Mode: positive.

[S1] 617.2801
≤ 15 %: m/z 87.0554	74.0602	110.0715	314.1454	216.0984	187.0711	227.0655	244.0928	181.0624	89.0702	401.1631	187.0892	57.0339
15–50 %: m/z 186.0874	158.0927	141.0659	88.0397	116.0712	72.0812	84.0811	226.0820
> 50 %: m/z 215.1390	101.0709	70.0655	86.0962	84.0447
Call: C25H41N6O12+; most likely C25H40N6O12 as [M+H]+. No structure assigned. A better scan would help confirm this. (p = 0.84). RT = 1.2 min

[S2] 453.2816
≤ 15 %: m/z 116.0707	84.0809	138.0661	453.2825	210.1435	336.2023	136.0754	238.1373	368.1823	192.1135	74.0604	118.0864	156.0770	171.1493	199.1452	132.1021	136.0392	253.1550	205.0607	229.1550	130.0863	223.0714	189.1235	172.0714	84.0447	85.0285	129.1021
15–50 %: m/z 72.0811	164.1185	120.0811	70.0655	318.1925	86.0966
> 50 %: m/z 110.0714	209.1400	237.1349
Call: C21H37N6O5+; most likely C21H36N6O5 as [M+H]+. No structure assigned. (p = 0.89). RT = 1.1 min.
Possible structures for C21H36N6O5 [M+H]+ (probability): 0.16 CC(C)C(NC(=O)C(NC(=O)C(NC(=O)C(N)Cc1cnc[nH]1)C(C)C)C(C)C)C(=O)O (in silico); 0.84 something else

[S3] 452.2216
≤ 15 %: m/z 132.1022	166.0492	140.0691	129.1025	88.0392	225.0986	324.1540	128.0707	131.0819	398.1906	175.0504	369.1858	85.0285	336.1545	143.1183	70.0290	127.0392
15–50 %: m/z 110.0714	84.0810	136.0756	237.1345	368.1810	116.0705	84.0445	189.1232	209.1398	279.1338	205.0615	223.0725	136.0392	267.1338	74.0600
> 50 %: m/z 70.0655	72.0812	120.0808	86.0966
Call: Low-mass fragments fit 120.0808 C8H10N+, 72.0812 C4H10N+, 70.0655 C4H8N+. Possible markers: 120.0808 (phenylalanine immonium), 70.0655 (proline immonium). Formula: undetermined. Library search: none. RT = 1.2 min

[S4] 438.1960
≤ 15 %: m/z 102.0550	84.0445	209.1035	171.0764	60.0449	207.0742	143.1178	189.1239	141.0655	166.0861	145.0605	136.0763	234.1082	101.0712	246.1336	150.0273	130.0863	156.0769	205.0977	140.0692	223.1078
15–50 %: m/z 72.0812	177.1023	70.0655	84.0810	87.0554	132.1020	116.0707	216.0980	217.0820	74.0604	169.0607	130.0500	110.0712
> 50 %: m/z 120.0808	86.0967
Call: Low-mass fragments fit 120.0808 C8H10N+, 86.0967 C5H12N+, 72.0812 C4H10N+. Possible markers: 120.0808 (phenylalanine immonium), 86.0967 (leucine or isoleucine immonium). Formula: undetermined. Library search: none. RT = 1.2 min

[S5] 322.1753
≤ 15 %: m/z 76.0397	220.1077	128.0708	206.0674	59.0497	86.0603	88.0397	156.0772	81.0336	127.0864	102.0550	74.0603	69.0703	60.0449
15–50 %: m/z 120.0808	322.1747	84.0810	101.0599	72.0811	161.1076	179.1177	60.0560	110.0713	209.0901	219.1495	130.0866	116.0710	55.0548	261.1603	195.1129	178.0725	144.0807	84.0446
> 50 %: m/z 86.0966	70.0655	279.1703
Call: Losses from the precursor: HNCO to 279.1703. Best ion formula, uncertain: C16H24N3O4+. A better scan would help confirm this. (p = 0.68). RT = 1.2 min

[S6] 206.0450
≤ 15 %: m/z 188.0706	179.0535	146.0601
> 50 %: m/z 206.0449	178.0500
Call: Losses from the precursor: CO to 178.0500. [M+H]+ of C10H7NO4, probably xanthurenic acid, O=C(O)c1cc(O)c2cccc(O)c2n1. (p = 0.75). RT = 1.1 min.
Possible structures for C10H7NO4 [M+H]+ (probability): 0.75 xanthurenic acid, O=C(O)c1cc(O)c2cccc(O)c2n1; 0.25 something else

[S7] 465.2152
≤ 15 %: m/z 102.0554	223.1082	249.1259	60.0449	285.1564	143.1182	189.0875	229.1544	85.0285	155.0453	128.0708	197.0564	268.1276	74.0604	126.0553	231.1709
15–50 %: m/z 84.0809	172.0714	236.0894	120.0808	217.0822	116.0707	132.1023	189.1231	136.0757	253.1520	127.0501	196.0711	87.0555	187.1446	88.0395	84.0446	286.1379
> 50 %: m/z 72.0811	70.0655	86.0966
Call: Low-mass fragments fit 86.0966 C5H12N+, 72.0811 C4H10N+, 70.0655 C4H8N+. Possible markers: 86.0966 (leucine or isoleucine immonium), 70.0655 (proline immonium). Formula: undetermined. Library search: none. RT = 1.2 min

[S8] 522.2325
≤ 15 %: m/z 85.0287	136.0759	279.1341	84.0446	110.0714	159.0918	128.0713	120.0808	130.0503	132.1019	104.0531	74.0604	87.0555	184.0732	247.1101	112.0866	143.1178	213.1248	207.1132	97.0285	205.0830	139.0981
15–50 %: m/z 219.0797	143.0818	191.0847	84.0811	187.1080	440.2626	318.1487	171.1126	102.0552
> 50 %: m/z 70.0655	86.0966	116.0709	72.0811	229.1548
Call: Low-mass fragments fit 116.0709 C5H10NO2+, 86.0966 C5H12N+, 70.0655 C4H8N+. Possible markers: 70.0655 (proline immonium). Formula: undetermined. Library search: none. RT = 1.1 min

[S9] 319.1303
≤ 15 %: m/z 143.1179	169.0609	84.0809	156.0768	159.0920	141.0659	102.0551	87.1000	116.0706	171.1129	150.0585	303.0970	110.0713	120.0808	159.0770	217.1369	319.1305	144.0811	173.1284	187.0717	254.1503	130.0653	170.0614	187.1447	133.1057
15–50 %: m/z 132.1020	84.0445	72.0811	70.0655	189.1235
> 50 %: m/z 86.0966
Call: Low-mass fragments fit 86.0966 C5H12N+, 84.0445 C4H6NO+, 72.0811 C4H10N+. Possible markers: 86.0966 (leucine or isoleucine immonium), 84.0445 (glutamate or glutamine fragment). Formula: undetermined. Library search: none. RT = 1.1 min

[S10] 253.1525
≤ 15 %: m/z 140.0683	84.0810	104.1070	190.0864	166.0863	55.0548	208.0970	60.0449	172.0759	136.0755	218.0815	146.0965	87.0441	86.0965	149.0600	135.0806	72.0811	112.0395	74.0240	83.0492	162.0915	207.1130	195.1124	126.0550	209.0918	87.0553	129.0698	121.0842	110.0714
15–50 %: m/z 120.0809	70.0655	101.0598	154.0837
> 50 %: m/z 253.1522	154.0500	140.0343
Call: C11H22N2NaO3+; most likely C11H22N2O3 as [M+Na]+. No structure assigned. Likely class: Carboxylic acids and derivatives. A better scan would help confirm this. (p = 0.86). RT = 1.1 min

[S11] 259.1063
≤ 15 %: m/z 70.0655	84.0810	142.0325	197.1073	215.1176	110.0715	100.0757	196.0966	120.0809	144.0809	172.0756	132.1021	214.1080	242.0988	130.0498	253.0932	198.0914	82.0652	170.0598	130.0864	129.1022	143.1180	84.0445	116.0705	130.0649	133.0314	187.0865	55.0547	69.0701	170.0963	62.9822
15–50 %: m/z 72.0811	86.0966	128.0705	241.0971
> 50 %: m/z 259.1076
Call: Losses from the precursor: H2O to 241.0971, CO2 to 215.1176, C5H7NO3 to 130.0649. Low-mass fragments fit 86.0966 C5H12N+, 72.0811 C4H10N+, 70.0655 C4H8N+. Possible markers: 86.0966 (leucine or isoleucine immonium), 70.0655 (proline immonium). Ranked ion formulas (unconfirmed): C14H15N2O3+ (79% of fragment height). If right, neutral C14H14N2O3, [M+H]+. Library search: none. RT = 1.2 min

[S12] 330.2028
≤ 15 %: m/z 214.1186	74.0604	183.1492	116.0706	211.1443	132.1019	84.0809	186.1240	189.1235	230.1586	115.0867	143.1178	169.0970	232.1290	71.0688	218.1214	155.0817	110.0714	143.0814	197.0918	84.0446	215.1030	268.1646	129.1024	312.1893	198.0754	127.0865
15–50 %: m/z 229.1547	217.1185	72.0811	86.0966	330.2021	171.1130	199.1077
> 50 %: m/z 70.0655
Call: C15H28N3O5+; most likely C15H27N3O5 as [M+H]+. No structure assigned. (p = 0.83). RT = 1.1 min

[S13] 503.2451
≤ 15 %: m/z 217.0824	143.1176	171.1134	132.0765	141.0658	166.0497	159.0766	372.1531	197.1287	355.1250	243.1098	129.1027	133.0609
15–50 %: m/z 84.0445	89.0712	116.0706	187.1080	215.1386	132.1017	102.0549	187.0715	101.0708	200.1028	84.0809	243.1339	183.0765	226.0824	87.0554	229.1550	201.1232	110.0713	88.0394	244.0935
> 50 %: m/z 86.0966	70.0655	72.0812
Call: Low-mass fragments fit 86.0966 C5H12N+, 72.0812 C4H10N+, 70.0655 C4H8N+. Possible markers: 86.0966 (leucine or isoleucine immonium), 70.0655 (proline immonium). Ranked ion formulas (unconfirmed): C19H39N2O13+ (96% of fragment height). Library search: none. RT = 1.2 min

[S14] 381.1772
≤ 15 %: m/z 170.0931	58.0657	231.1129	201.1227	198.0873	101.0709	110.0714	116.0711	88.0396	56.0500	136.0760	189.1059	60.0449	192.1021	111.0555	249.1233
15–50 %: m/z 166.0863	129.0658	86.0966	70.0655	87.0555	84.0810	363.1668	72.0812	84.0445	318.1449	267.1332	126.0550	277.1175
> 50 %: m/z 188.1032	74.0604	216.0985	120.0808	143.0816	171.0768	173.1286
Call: Losses from the precursor: H2O to 363.1668. [M+H]+ of C17H24N4O6; probably Asn-Thr-Phe, CC(O)C(NC(=O)C(N)CC(N)=O)C(=O)NC(Cc1ccccc1)C(=O)O or a near isomer. Likely class: Polypeptides. (p = 0.72). RT = 1.2 min.
Possible structures for C17H24N4O6 [M+H]+ (probability): 0.72 Asn-Thr-Phe, CC(O)C(NC(=O)C(N)CC(N)=O)C(=O)NC(Cc1ccccc1)C(=O)O; 0.28 something else

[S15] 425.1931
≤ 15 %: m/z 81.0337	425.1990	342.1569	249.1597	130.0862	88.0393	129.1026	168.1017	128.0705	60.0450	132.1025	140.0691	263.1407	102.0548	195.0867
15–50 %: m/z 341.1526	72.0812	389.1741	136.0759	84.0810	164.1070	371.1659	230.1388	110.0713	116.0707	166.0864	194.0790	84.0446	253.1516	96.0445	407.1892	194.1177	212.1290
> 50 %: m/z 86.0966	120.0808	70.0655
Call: Losses from the precursor: 2 H2O to 389.1741. Low-mass fragments fit 120.0808 C8H10N+, 86.0966 C5H12N+, 70.0655 C4H8N+. Possible markers: 120.0808 (phenylalanine immonium), 86.0966 (leucine or isoleucine immonium), 70.0655 (proline immonium). Ranked ion formulas (unconfirmed): C21H25N6O4+ (88% of fragment height). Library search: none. RT = 1.2 min

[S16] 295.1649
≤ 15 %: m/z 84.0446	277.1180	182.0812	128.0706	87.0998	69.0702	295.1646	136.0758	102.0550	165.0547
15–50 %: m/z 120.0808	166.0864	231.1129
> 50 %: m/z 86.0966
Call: Tentatively H-Leu-Tyr-OH, CC(C)CC(N)C(=O)NC(Cc1ccc(O)cc1)C(=O)O or a related isomer (C15H22N2O4, [M+H]+). Likely class: Carboxylic acids and derivatives. (p = 0.55). RT = 1.2 min.
Possible structures for C15H22N2O4 [M+H]+ (probability): 0.55 H-Leu-Tyr-OH, CC(C)CC(N)C(=O)NC(Cc1ccc(O)cc1)C(=O)O; 0.11 Ile-Tyr, CCC(C)C(N)C(=O)NC(Cc1ccc(O)cc1)C(=O)O; 0.34 something else

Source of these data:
Species: Mus musculus
Mass spectrometer: QExactive
Time: 1 week
Material: feces
Strain: DBA/2J
Title: Mouse Paroxetine administration
